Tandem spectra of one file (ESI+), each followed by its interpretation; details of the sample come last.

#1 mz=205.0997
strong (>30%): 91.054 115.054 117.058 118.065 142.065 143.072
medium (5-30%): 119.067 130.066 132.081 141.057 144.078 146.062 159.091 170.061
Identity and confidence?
[M+H]+ of C11H12N2O2; best candidate, uncertain: Tryptophan, NC(Cc1c[nH]c2ccccc12)C(=O)O. Elutes at 2.5 min.
Possible structures for C11H12N2O2 [M+H]+ (probability): Tryptophan, NC(Cc1c[nH]c2ccccc12)C(=O)O, p=0.51; something else, p=0.49
Annotated peaks: 91.054 C7H7+; 115.054 C9H7+; 118.065 C8H8N+; 130.066 C9H8N+; 132.081 C9H10N+; 142.065 C10H8N+; 146.062 C9H8NO+; 159.091 C10H11N2+; 170.061 C11H8NO+

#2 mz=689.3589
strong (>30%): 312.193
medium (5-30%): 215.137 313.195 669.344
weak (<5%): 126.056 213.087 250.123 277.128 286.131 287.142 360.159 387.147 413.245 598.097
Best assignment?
Ion C33H49N6O10+, likely [M+H]+ of C33H48N6O10; structure open. A better scan would help confirm this. Elutes at 3.6 min.
Possible structures for C33H48N6O10 [M+H]+ (probability): CC(C)C(NC(=O)C1CCCN1C(=O)C1CCCN1C(=O)C(NC(=O)C(Cc1ccccc1)NC(=O)C(N)CCC(=O)O)C(C)O)C(=O)O (in silico), p=0.17; something else, p=0.83
Annotated peaks: 126.056 C6H8NO2+; 250.123 C17H16NO+

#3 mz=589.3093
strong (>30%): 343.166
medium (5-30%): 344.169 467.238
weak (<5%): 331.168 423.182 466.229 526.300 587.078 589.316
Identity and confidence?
[M+H]+ of C33H40N4O6; best candidate, uncertain: C=CC1=C(C)C(CC2=NC(=Cc3[nH]c(CC4NC(=O)C(C)=C4CC)c(C)c3CCC(=O)O)C(CCC(=O)O)=C2C)NC1=O. Elutes at 4.4 min.
Possible structures for C33H40N4O6 [M+H]+ (probability): C=CC1=C(C)C(CC2=NC(=Cc3[nH]c(CC4NC(=O)C(C)=C4CC)c(C)c3CCC(=O)O)C(CCC(=O)O)=C2C)NC1=O, p=0.57; something else, p=0.43

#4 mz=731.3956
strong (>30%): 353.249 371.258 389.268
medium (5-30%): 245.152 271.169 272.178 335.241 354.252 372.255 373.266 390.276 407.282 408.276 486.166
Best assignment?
Ion C36H59O15+, likely [M+H]+ of C36H58O15; structure open. Elutes at 4.6 min.
Possible structures for C36H58O15 [M+H]+ (probability): CC(CCC(=O)O)C1CCC2C3C(O)CC4CC(OC5OC(CO)C(OC6OC(CO)C(O)C(O)C6O)C(O)C5O)CCC4(C)C3CC(=O)C12C (in silico), p=0.07; CC(CCC(=O)OC1OC(COC2OC(CO)C(O)C(O)C2O)C(O)C(O)C1O)C1CCC2C3C(=O)CC4CC(O)CCC4(C)C3CC(O)C12C (in silico), p=0.04; something else, p=0.89
Annotated peaks: 245.152 C16H21O2+; 271.169 C18H23O2+; 353.249 C24H33O2+; 371.258 C24H35O3+; 389.268 C24H37O4+; 407.282 C24H39O5+

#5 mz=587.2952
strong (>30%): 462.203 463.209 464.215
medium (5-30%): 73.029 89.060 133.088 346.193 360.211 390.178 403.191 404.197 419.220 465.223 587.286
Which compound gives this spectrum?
Tentative composition C33H39N4O6+. Likely class: Tetrapyrroles and derivatives. Elutes at 4.9 min.
Possible structures for C33H38N4O6 [M+H]+ (probability): C=CC1=C(C)C(=O)NC1=CC1=NC(=Cc2[nH]c(CC3NC(=O)C(CC)=C3C)c(C)c2CCC(=O)O)C(CCC(=O)O)=C1C (in silico), p=0.10; something else, p=0.90
Annotated peaks: 73.029 C3H5O2+; 390.178 C23H24N3O3+; 463.209 C28H31O6+; 464.215 C26H30N3O5+; 587.286 C33H39N4O6+ (precursor)

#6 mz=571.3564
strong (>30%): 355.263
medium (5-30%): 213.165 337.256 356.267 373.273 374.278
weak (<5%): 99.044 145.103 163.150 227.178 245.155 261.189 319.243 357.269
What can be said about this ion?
Ion formula C30H51O10+; adduct and structure open. Much of the strong signal is not assigned to this ion. Elutes at 5.0 min.

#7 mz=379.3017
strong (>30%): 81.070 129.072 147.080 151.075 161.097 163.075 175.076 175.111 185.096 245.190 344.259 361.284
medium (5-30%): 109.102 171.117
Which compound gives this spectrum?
Tentative composition C22H39N2O3+. Elutes at 5.1 min.
Annotated peaks: 81.070 C6H9+; 109.102 C8H13+; 147.080 C10H11O+; 151.075 C9H11O2+; 161.097 C11H13O+; 163.075 C10H11O2+; 171.117 C13H15+; 175.076 C11H11O2+; 175.111 C12H15O+; 185.096 C13H13O+; 245.190 C17H25O+; 344.259 C22H34NO2+; 361.284 C22H37N2O2+

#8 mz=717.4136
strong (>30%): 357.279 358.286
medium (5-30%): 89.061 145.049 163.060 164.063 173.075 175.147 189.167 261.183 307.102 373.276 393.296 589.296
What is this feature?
Ion C36H61O14+, likely [M+H]+ of C36H60O14; structure open. Elutes at 5.2 min.
Annotated peaks: 89.061 C4H9O2+; 145.049 C6H9O4+; 163.060 C6H11O5+; 175.147 C13H19+; 261.183 C17H25O2+; 307.102 C12H19O9+; 357.279 C24H37O2+; 373.276 C24H37O3+; 393.296 C24H41O4+

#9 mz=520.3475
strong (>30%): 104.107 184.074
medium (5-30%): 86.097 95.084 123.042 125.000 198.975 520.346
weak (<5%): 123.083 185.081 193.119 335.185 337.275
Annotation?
Ion C26H51NO7P+, likely [M+H]+ of C26H50NO7P; structure open. Elutes at 6.5 min.
Annotated peaks: 86.097 C5H12N+; 95.084 C7H11+; 104.107 C5H14NO+; 125.000 C2H6O4P+; 185.081 C9H13O4+

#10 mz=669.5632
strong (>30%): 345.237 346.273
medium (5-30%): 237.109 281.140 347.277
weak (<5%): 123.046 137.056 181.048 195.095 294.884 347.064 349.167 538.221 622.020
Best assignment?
Tentative composition C40H74N2NaO4+. Elutes at 7.5 min.
Annotated peaks: 345.237 C20H34NaO3+

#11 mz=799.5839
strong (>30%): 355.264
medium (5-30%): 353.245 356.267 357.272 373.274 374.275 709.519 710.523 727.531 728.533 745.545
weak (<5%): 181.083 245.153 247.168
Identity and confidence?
Tentatively CC(CCC(=O)OC1CCC2(C)C(C1)CC(O)C1C2CC(O)C2(C)C(C(C)CCC(=O)O)CCC12)C1CCC2C3C(O)CC4CC(O)CCC4(C)C3CC(O)C12C or a related isomer (C48H78O9, [M+H]+). Elutes at 7.7 min.
Possible structures for C48H78O9 [M+H]+ (probability): CC(CCC(=O)OC1CCC2(C)C(C1)CC(O)C1C2CC(O)C2(C)C(C(C)CCC(=O)O)CCC12)C1CCC2C3C(O)CC4CC(O)CCC4(C)C3CC(O)C12C, p=0.22; CC(CCC(=O)OC(=O)CCC(C)C1CCC2C3C(O)CC4CC(O)CCC4(C)C3CC(O)C12C)C1CCC2C3C(O)CC4CC(O)CCC4(C)C3CC(O)C12C, p=0.22; something else, p=0.56
Annotated peaks: 247.168 C16H23O2+; 353.245 C24H33O2+; 355.264 C24H35O2+; 373.274 C24H37O3+; 727.531 C48H71O5+; 745.545 C48H73O6+

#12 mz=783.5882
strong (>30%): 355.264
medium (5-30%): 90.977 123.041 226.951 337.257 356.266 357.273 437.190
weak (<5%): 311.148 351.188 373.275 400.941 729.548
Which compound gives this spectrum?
Tentative composition C48H79O8+. Elutes at 8.5 min.
Possible structures for C48H78O8 [M+H]+ (probability): CC(CCC(=O)O)C1CCC2C3C(O)CC4CC(OC(=O)CCC(C)C5CCC6C7C(O)CC8CC(O)CCC8(C)C7CC(O)C56C)CCC4(C)C3CCC12C, p=0.25; CC(CCC(=O)OC(=O)CCC(C)C1CCC2C3C(O)CC4CC(O)CCC4(C)C3CC(O)C12C)C1CCC2C3C(O)CC4CC(O)CCC4(C)C3CCC12C, p=0.16; CC(CCC(=O)OC1CCC2(C)C(C1)CC(O)C1C2CC(O)C2(C)C(C(C)CCC(=O)O)CCC12)C1CCC2C3C(O)CC4CC(O)CCC4(C)C3CCC12C, p=0.12; CC(CCC(=O)OC1CCC2(C)C(C1)CC(O)C1C2CC(O)C2(C)C(C(C)CCC(=O)O)CCC12)C1CCC2C3CCC4CC(O)CCC4(C)C3CC(O)C12C, p=0.05; something else, p=0.42
Annotated peaks: 311.148 C16H23O6+; 337.257 C17H37O6+; 355.264 C24H35O2+; 373.275 C24H37O3+; 729.548 C48H73O5+

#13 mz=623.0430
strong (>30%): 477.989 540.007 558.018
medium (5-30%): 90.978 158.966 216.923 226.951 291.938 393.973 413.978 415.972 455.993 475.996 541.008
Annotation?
Likely inorganic or metal-containing ion. A better scan would help confirm this. Elutes at 10.6 min.

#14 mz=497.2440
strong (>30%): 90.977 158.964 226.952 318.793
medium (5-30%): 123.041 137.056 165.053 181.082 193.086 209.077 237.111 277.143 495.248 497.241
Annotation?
Probably not a sample metabolite as such: magnesium adduct ion, MgC18H39N3O11+. Elutes at 10.8 min.

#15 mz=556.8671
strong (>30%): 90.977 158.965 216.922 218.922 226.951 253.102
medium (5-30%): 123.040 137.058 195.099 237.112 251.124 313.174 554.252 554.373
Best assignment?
Likely inorganic or metal-containing ion. A better scan would help confirm this. Elutes at 10.9 min.

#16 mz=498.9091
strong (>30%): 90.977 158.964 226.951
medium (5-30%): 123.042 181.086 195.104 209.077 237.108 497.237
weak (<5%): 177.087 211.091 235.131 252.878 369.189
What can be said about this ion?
Probably not a sample metabolite as such: salt cluster ion, C7H7O14Na8+. Elutes at 11.1 min.

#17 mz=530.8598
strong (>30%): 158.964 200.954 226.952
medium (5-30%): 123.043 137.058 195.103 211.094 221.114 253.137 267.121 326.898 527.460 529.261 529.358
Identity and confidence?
Likely inorganic or metal-containing ion. Elutes at 11.7 min.

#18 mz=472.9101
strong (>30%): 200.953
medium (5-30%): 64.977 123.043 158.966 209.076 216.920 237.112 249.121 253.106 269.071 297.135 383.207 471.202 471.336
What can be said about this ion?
Likely inorganic or metal-containing ion. A better scan would help confirm this. Elutes at 11.9 min.

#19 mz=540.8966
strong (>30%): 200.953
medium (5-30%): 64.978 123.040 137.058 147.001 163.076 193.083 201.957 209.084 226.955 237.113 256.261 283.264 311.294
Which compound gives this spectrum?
Likely inorganic or metal-containing ion. A better scan would help confirm this. Elutes at 12.1 min.

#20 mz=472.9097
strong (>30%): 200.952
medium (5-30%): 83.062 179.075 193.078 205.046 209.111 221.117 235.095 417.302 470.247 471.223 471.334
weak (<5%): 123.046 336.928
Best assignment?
Likely inorganic or metal-containing ion. A better scan would help confirm this. Elutes at 13.0 min.

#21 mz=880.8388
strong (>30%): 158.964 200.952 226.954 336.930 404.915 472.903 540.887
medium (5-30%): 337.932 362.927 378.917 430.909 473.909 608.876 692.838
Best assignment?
Probably not a sample metabolite as such: salt cluster ion, C10H15O26PNa13+. Elutes at 13.2 min.

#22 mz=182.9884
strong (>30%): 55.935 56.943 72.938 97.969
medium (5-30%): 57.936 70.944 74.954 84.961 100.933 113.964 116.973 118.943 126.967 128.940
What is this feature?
Likely inorganic or metal-containing ion. Elutes at 13.6 min.

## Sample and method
Species: Homo sapiens
MS platform: maXis
Preparation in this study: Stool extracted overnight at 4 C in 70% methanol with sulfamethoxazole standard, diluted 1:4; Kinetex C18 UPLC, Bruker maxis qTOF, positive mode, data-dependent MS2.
Clinical group: ulcerative colitis
Material: feces
Project: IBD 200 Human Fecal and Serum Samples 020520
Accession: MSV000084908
